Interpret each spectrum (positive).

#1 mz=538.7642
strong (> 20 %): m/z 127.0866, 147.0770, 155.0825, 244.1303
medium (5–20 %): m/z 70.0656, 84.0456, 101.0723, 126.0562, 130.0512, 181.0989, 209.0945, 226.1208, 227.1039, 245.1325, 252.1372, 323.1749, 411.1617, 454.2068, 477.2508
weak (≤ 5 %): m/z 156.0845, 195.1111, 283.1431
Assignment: Low-mass fragments fit 127.0866 C6H11N2O+, 70.0656 C4H8N+. Retention time: 2.2 min.

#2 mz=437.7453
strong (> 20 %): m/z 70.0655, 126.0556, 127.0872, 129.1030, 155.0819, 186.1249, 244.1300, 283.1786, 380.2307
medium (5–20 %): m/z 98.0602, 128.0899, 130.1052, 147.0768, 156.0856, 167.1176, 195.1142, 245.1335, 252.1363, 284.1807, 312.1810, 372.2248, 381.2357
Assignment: Low-mass fragments fit 98.0602 C5H8NO+, 70.0655 C4H8N+. Retention time: 2.0 min.

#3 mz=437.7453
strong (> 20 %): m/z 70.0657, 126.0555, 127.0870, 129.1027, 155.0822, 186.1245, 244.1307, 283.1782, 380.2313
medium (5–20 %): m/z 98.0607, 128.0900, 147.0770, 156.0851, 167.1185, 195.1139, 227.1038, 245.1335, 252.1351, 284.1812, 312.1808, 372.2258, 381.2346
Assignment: Low-mass fragments fit 167.1185 C9H15N2O+, 129.1027 C6H13N2O+, 127.0870 C6H11N2O+, 126.0555 C6H8NO2+, 98.0607 C5H8NO+, 70.0657 C4H8N+. Retention time: 2.1 min.

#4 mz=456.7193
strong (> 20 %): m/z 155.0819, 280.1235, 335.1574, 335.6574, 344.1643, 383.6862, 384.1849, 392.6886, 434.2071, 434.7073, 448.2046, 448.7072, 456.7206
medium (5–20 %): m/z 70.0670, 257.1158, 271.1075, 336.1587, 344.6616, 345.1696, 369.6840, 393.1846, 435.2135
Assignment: Not annotated. Retention time: 2.1 min.

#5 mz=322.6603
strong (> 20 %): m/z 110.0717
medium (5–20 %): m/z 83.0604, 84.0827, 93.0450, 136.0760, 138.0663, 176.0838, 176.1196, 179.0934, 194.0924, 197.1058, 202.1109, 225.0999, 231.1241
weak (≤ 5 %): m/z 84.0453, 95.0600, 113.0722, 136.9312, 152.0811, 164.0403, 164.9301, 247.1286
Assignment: Low-mass fragments fit 83.0604 C4H7N2+. Retention time: 2.3 min.

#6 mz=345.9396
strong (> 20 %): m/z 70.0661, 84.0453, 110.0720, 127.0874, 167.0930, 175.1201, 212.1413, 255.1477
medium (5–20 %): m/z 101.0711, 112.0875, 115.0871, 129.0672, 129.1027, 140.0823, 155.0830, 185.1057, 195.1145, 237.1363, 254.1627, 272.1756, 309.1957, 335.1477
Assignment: Low-mass fragments fit 129.1027 C6H13N2O+, 115.0871 C5H11N2O+, 101.0711 C4H9N2O+. Retention time: 2.3 min.

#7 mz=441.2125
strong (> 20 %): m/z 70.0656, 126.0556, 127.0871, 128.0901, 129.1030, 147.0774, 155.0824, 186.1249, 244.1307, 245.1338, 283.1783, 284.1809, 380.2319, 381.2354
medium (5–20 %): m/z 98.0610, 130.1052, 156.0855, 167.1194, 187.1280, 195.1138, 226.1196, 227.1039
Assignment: Low-mass fragments fit 127.0871 C6H11N2O+, 70.0656 C4H8N+. Retention time: 2.2 min.

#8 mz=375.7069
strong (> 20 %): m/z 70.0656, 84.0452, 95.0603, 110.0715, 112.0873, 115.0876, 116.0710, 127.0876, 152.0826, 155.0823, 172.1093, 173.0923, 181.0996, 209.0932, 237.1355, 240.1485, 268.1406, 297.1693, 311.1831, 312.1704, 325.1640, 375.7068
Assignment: Low-mass fragments fit 116.0710 C5H10NO2+, 95.0603 C5H7N2+, 84.0452 C4H6NO+, 70.0656 C4H8N+. Retention time: 2.3 min.

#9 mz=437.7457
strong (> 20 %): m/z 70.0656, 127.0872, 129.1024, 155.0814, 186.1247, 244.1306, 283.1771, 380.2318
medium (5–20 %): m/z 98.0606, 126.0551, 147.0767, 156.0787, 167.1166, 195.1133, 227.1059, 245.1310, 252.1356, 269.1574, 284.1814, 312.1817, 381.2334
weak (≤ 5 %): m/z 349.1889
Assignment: Low-mass fragments fit 129.1024 C6H13N2O+, 127.0872 C6H11N2O+, 126.0551 C6H8NO2+, 98.0606 C5H8NO+, 70.0656 C4H8N+. Retention time: 1.9 min.

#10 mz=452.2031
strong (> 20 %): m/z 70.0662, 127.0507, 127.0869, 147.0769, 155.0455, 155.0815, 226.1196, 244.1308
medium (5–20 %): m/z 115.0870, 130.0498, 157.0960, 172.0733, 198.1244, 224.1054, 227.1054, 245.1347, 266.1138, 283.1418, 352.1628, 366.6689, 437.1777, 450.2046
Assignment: Low-mass fragments fit 130.0498 C5H8NO3+, 127.0869 C6H11N2O+, 115.0870 C5H11N2O+. Retention time: 2.2 min.

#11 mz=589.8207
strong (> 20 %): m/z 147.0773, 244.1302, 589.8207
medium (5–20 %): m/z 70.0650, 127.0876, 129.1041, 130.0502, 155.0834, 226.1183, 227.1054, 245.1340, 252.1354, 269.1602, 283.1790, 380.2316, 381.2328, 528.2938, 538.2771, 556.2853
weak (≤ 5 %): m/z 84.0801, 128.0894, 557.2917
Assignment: Low-mass fragments fit 130.0502 C5H8NO3+, 70.0650 C4H8N+. Retention time: 2.0 min.

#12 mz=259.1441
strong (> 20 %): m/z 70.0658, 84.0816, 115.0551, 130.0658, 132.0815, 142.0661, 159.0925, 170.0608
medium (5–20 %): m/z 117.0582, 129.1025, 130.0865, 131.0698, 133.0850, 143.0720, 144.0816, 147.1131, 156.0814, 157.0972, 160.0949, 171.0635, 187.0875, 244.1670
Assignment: Low-mass fragments fit 130.0658 C9H8N+, 84.0816 C5H10N+, 70.0658 C4H8N+. Retention time: 2.2 min.

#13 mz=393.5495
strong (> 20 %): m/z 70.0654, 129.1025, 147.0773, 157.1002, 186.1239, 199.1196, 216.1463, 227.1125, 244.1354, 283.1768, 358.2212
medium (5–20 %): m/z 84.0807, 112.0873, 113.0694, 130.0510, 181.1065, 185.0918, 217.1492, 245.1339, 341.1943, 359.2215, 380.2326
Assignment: Low-mass fragments fit 157.1002 C12H13+, 129.1025 C6H13N2O+, 84.0807 C5H10N+, 70.0654 C4H8N+. Retention time: 1.9 min.

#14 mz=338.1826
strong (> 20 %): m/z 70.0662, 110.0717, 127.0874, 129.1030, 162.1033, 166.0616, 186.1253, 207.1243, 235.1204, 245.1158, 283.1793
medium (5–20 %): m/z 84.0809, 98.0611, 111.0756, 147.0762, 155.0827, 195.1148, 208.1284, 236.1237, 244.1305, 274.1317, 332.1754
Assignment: Best ion formula, uncertain: C15H24N5O4+. The call may need more than this one scan. Retention time: 2.3 min.
Peak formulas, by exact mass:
- 84.0809 C5H10N+
- 110.0717 C5H8N3+
- 147.0762 C5H11N2O3+
- 162.1033 C11H14O+•
- 207.1243 C10H15N4O+
- 235.1204 C13H17NO3+•
- 244.1305 C13H16N4O+•
- 245.1158 C13H15N3O2+•
Chance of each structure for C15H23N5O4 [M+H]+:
- Kyotorphin, N=C(N)NCCCC(NC(=O)C(N)Cc1ccc(O)cc1)C(=O)O, p=0.18
- Arginyltyrosine, N=C(N)NCCCC(N)C(=O)NC(Cc1ccc(O)cc1)C(=O)O, p=0.14
- other, p=0.68

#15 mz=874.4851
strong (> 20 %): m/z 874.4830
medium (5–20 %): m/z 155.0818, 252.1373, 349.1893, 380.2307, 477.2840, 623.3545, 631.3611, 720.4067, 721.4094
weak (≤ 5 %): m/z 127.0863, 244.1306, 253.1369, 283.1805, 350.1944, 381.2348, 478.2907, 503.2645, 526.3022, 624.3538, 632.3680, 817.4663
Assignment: No annotation. Retention time: 2.1 min.

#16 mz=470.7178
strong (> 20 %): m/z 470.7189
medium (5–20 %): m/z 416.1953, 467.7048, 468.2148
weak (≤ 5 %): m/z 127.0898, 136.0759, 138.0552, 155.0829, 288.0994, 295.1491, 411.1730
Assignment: Low-mass fragments fit 138.0552 C7H8NO2+, 136.0759 C8H10NO+. Retention time: 2.0 min.

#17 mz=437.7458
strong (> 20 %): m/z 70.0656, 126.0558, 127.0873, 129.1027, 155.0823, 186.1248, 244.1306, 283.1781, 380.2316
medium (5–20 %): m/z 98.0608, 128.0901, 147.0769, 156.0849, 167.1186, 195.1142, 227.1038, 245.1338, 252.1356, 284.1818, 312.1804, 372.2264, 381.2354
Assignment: Low-mass fragments fit 129.1027 C6H13N2O+, 98.0608 C5H8NO+, 70.0656 C4H8N+. Retention time: 2.1 min.

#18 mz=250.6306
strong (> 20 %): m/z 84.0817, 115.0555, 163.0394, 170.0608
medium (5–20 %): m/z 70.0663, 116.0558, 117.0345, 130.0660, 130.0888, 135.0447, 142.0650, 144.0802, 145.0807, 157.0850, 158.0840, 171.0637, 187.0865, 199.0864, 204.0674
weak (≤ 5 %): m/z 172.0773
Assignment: No annotation. Retention time: 2.2 min.

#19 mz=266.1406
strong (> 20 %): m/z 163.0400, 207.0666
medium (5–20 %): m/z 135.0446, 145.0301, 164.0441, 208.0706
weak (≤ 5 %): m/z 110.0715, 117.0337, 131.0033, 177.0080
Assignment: Losses from the precursor: C3H9N to 207.0666. Retention time: 2.1 min.

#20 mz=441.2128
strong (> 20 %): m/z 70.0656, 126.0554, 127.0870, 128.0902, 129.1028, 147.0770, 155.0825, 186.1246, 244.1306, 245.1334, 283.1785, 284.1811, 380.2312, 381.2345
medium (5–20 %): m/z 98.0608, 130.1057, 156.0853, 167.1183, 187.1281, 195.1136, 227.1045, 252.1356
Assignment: Low-mass fragments fit 167.1183 C9H15N2O+, 129.1028 C6H13N2O+, 127.0870 C6H11N2O+, 126.0554 C6H8NO2+, 70.0656 C4H8N+. Retention time: 2.2 min.

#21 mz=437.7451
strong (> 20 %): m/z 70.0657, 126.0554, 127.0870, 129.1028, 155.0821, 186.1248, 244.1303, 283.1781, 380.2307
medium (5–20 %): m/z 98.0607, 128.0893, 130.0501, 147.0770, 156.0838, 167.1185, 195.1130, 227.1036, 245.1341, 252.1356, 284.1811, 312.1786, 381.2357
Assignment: Low-mass fragments fit 130.0501 C5H8NO3+, 129.1028 C6H13N2O+, 127.0870 C6H11N2O+, 126.0554 C6H8NO2+, 98.0607 C5H8NO+, 70.0657 C4H8N+. Retention time: 2.0 min.

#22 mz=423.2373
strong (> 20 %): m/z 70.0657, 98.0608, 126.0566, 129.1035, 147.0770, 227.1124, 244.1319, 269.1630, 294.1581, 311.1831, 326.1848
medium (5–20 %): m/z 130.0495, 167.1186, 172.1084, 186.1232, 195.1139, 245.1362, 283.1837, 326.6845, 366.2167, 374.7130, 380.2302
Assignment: Losses from the precursor: HNCO to 380.2302. Low-mass fragments fit 130.0495 C5H8NO3+, 70.0657 C4H8N+. Retention time: 2.3 min.

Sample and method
Organism or sample type: Homo sapiens
Acquired on: maXis
Sample metadata: time: time point 3; extract: methanol; material: saliva
Data set: SEED - Saliva Metabolomics
